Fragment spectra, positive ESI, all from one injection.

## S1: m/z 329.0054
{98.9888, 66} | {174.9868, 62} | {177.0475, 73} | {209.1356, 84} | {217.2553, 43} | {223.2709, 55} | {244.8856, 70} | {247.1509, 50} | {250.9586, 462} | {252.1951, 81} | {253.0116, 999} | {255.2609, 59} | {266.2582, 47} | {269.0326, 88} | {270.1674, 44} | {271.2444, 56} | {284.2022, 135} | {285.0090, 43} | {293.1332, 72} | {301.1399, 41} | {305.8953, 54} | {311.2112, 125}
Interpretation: Neutral losses: C6H6 to 250.9586. Ranked ion formulas (unconfirmed): C12H10O9P+ (score 0.14, explains 30%). tR 0.6 min.

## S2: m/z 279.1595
{149.0234, 999} [C8H5O3+] | {208.8799, 106} | {222.0164, 87} | {270.8277, 85}
Interpretation: Ion C16H23O4+, likely [M+H]+ of C16H22O4; structure open. Confidence 0.78. tR 1.0 min.
Candidates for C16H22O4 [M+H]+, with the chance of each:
0.30 Dibutyl phthalate, CCCCOC(=O)c1ccccc1C(=O)OCCCC
0.06 Diisobutyl phthalate, CC(C)COC(=O)c1ccccc1C(=O)OCC(C)C
0.05 Octyl hydrogen phthalate, CCCCCCCCOC(=O)c1ccccc1C(=O)O
0.59 something else

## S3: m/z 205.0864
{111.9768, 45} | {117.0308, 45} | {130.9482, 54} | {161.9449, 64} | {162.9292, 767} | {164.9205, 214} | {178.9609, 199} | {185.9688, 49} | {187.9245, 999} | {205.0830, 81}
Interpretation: Likely inorganic or metal-containing ion. Confidence 0.80. tR 1.2 min.

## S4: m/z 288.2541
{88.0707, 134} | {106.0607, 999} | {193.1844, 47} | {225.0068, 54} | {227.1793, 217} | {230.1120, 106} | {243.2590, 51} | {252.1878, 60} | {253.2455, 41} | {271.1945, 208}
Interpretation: Composition C16H34NO3+; not identified further. A better scan would help confirm this. Some main peaks are unassigned, so the spectrum may be mixed. tR 1.7 min.

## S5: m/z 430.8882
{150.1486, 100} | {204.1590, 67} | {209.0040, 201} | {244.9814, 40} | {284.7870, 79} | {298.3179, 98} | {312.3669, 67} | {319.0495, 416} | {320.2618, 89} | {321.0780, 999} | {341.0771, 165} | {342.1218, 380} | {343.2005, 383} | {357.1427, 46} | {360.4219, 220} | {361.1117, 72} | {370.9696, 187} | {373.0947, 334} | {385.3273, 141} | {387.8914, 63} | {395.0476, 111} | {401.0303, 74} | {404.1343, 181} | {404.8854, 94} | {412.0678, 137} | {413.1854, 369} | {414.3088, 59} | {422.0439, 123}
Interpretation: Likely inorganic or metal-containing ion. A better scan would help confirm this. Confidence 0.77. tR 1.3 min.

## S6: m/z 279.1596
{101.8959, 71} | {101.9010, 71} | {120.9687, 98} | {149.0238, 999} [C8H5O3+] | {158.9093, 86} | {198.1989, 77} | {200.1833, 89} | {228.8508, 96} | {236.2971, 83} | {276.9717, 92}
Interpretation: Ion C16H23O4+, likely [M+H]+ of C16H22O4; structure open. Class: Benzene and substituted derivatives. Confidence 0.83. tR 2.0 min.
Candidates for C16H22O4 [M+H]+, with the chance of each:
0.18 Octyl hydrogen phthalate, CCCCCCCCOC(=O)c1ccccc1C(=O)O
0.04 Dibutyl phthalate, CCCCOC(=O)c1ccccc1C(=O)OCCCC
0.04 Diisobutyl phthalate, CC(C)COC(=O)c1ccccc1C(=O)OCC(C)C
0.74 something else

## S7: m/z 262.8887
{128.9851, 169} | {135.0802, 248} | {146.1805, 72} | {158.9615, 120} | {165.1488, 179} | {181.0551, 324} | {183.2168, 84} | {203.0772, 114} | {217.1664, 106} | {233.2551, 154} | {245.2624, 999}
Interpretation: Likely inorganic or metal-containing ion. A better scan would help confirm this. Confidence 0.78. tR 1.4 min.

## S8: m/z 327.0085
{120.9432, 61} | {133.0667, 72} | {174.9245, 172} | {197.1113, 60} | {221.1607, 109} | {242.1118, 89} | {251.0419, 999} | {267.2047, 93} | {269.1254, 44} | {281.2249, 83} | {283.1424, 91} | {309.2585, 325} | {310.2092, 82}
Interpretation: Best ion formula, uncertain: C9H19Cl3O4P+. A better scan would help confirm this. Some main peaks are unassigned, so the spectrum may be mixed. tR 1.6 min.

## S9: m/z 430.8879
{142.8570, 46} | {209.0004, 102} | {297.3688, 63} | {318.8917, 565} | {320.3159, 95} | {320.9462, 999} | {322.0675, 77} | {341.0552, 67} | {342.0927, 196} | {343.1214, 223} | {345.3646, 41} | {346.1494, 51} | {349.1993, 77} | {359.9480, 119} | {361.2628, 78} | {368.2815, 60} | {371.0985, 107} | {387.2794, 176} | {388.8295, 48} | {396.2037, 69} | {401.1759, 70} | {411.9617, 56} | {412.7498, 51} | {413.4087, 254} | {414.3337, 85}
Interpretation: Likely inorganic or metal-containing ion. A better scan would help confirm this. Confidence 0.78. tR 0.3 min.

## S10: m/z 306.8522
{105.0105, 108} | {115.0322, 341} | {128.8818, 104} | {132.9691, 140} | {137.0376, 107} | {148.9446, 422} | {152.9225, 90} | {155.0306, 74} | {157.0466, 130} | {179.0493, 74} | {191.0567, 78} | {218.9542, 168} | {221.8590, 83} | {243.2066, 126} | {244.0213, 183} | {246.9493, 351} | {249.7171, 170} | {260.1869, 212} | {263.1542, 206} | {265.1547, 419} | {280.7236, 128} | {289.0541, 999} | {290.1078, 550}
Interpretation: Likely inorganic or metal-containing ion. A better scan would help confirm this. Confidence 0.78. tR 0.5 min.

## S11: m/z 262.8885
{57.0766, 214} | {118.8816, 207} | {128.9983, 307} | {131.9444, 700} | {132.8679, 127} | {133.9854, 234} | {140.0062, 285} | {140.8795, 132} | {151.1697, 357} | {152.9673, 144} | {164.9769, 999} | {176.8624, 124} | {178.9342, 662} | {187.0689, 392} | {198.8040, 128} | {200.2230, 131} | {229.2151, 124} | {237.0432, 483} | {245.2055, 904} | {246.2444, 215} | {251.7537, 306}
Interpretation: Likely inorganic or metal-containing ion. A better scan would help confirm this. Confidence 0.78. tR 0.4 min.

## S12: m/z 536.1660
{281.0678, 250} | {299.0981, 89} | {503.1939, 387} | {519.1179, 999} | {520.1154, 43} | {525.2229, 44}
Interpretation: Likely siloxane background ion. A better scan would help confirm this. Confidence 0.93. tR 0.4 min.

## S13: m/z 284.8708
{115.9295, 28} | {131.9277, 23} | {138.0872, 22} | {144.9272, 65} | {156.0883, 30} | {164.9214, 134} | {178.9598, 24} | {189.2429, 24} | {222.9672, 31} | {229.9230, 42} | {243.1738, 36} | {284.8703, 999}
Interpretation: Likely inorganic or metal-containing ion. Confidence 0.65. tR 0.4 min.

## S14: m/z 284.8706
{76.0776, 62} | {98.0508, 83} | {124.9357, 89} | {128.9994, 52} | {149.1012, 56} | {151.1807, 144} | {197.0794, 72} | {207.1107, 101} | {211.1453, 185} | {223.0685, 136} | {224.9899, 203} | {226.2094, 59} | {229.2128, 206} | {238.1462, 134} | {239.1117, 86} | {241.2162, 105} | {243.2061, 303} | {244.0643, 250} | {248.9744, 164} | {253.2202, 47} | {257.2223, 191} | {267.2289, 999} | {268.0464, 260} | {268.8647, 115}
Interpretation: Likely inorganic or metal-containing ion. A better scan would help confirm this. Confidence 0.78. tR 1.4 min.

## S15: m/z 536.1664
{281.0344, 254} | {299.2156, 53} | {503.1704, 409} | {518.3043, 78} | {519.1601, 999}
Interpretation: Likely siloxane background ion. A better scan would help confirm this. Confidence 0.93. tR 1.4 min.

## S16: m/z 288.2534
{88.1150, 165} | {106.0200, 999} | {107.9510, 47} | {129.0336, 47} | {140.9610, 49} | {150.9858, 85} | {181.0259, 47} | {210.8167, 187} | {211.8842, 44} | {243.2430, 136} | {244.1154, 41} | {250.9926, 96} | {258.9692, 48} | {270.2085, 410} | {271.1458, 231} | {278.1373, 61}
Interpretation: Best ion formula, uncertain: C16H34NO3+. Some main peaks are unassigned, so the spectrum may be mixed. tR 0.6 min.

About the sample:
Organism or sample type: Homo sapiens
MS platform: LTQ Orbitrap Velos
Study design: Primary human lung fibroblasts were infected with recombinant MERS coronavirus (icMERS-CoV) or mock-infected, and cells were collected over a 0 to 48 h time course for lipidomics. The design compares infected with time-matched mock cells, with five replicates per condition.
Treatment: icMERS-CoV infection
Material: primary lung fibroblasts
Method: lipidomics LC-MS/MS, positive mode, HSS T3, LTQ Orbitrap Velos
Time: 36 h
Study: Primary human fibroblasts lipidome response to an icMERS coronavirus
